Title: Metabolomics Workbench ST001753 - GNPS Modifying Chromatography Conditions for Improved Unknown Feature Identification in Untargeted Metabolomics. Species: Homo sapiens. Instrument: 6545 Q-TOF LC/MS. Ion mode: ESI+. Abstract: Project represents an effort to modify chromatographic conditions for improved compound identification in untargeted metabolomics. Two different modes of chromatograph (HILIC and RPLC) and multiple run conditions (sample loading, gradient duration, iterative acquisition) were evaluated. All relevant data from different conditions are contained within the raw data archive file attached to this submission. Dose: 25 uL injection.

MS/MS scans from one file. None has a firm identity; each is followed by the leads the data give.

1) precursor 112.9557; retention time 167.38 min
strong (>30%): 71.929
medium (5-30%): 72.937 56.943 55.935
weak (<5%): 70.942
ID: Likely inorganic or metal-containing ion. Estimated probability 0.80.

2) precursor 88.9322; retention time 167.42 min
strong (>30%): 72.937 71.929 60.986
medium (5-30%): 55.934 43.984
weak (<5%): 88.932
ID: Likely inorganic or metal-containing ion. Estimated probability 0.80.

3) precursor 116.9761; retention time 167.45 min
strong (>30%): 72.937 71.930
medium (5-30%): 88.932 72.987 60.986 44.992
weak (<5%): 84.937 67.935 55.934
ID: Likely inorganic or metal-containing ion. Estimated probability 0.80.

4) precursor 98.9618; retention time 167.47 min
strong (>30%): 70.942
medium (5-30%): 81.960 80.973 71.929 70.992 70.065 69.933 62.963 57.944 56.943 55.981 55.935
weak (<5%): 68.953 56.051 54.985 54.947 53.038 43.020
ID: Likely inorganic or metal-containing ion. Estimated probability 0.80.

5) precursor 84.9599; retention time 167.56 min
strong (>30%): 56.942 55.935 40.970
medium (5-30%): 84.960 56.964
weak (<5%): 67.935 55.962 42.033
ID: Likely inorganic or metal-containing ion. Estimated probability 0.80.

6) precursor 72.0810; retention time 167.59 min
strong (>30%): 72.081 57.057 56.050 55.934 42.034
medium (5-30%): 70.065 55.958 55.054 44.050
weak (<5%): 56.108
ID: Ion C4H10N+, likely [M+H]+ of C4H9N; structure open. Estimated probability 0.93.
Annotated peaks: 42.034 = C2H4N+ loss of C2H6; 44.050 = C2H6N+ loss of C2H4; 55.054 = C4H7+ loss of NH3; 56.050 = C3H6N+ loss of CH4; 72.081 = C4H10N+ (precursor)

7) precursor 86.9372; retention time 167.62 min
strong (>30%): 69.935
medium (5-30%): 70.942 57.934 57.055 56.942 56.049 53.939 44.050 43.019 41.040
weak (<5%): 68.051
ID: No formula scored well. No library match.

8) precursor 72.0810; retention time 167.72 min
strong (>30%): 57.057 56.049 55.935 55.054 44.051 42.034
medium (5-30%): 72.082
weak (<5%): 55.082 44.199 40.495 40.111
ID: Ion C4H10N+, likely [M+H]+ of C4H9N; structure open. Estimated probability 0.97.
Annotated peaks: 42.034 = C2H4N+ loss of C2H6; 55.054 = C4H7+ loss of NH3; 56.049 = C3H6N+ loss of CH4; 72.082 = C4H10N+ (precursor)

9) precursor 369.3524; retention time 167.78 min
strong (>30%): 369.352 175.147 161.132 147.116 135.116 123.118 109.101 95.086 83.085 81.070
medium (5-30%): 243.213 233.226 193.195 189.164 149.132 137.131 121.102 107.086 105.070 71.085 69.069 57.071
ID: Tentatively 5-beta-cholestan-3-beta,6-beta-diol, CC(C)CCCC(C)C1CCC2C3CC(O)C4CC(O)CCC4(C)C3CCC12C or a related isomer (C27H48O2, [M+H-2H2O]+). Class: Steroids and steroid derivatives. Estimated probability 0.66.
Possible structures (probability): Cholesterol, CC(C)CCCC(C)C1CCC2C3CC=C4CC(O)CCC4(C)C3CCC12C as [M+H-H2O]+: 0.30; 5-beta-cholestan-3-beta,6-beta-diol, CC(C)CCCC(C)C1CCC2C3CC(O)C4CC(O)CCC4(C)C3CCC12C as [M+H-2H2O]+: 0.05; not listed: 0.65
Annotated peaks: 57.071 = C4H9+; 69.069 = C5H9+; 71.085 = C5H11+; 81.070 = C6H9+; 83.085 = C6H11+; 95.086 = C7H11+; 105.070 = C8H9+; 107.086 = C8H11+; 109.101 = C8H13+; 121.102 = C9H13+; 123.118 = C9H15+; 135.116 = C10H15+; 137.131 = C10H17+; 147.116 = C11H15+; 149.132 = C11H17+; 161.132 = C12H17+; 175.147 = C13H19+; 189.164 = C14H21+; 193.195 = C14H25+; 233.226 = C17H29+; 369.352 = C27H45+ (precursor)

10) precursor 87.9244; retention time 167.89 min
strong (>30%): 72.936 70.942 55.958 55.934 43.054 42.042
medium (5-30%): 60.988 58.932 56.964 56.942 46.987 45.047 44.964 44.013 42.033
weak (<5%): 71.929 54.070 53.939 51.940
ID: Likely inorganic or metal-containing ion. Estimated probability 0.80.

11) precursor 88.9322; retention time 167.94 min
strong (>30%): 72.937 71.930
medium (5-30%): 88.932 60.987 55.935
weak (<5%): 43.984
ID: Likely inorganic or metal-containing ion. Estimated probability 0.80.

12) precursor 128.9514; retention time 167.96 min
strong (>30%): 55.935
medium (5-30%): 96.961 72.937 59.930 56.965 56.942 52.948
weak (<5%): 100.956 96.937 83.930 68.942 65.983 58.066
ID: Likely inorganic or metal-containing ion. Estimated probability 0.80.

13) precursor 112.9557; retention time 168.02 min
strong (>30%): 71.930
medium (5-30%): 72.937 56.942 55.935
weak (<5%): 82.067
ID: Likely inorganic or metal-containing ion. Estimated probability 0.80.

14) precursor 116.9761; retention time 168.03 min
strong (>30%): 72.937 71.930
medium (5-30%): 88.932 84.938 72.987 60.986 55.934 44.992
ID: Likely inorganic or metal-containing ion. Estimated probability 0.80.

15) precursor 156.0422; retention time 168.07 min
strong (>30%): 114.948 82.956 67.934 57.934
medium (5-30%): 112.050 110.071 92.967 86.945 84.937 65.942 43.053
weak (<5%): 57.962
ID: Small ions: 112.050 C4H6N3O+. No formula scored well. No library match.

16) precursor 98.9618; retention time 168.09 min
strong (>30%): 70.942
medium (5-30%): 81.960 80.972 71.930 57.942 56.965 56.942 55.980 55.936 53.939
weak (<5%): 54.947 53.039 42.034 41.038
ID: Likely inorganic or metal-containing ion. Estimated probability 0.80.

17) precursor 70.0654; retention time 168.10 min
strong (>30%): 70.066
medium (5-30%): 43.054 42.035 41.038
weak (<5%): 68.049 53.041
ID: Ion C4H8N+, likely [M+H]+ of C4H7N; structure open. Estimated probability 0.87.
Annotated peaks: 41.038 = C3H5+ loss of CH3N; 42.035 = C2H4N+ loss of C2H4; 43.054 = C3H7+ loss of HCN; 70.066 = C4H8N+ (precursor)

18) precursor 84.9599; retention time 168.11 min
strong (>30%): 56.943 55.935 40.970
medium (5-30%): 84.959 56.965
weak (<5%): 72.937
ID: Likely inorganic or metal-containing ion. Estimated probability 0.80.

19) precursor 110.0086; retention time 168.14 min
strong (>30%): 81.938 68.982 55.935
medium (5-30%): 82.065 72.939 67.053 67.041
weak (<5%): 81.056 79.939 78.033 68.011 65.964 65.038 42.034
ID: Likely inorganic or metal-containing ion. Estimated probability 0.80.

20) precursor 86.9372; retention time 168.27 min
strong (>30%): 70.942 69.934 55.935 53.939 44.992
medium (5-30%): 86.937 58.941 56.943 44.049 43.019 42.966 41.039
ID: No formula scored well. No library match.

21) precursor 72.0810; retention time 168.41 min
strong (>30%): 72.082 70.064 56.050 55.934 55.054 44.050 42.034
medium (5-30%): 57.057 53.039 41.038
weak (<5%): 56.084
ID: Ion formula probably C4H10N+. Estimated probability 0.64.
Annotated peaks: 41.038 = C3H5+ loss of CH5N; 42.034 = C2H4N+ loss of C2H6; 44.050 = C2H6N+ loss of C2H4; 55.054 = C4H7+ loss of NH3; 56.050 = C3H6N+ loss of CH4

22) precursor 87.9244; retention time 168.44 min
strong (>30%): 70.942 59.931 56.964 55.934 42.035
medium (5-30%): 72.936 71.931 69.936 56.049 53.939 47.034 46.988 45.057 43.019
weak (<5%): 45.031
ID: Likely inorganic or metal-containing ion. Estimated probability 0.80.
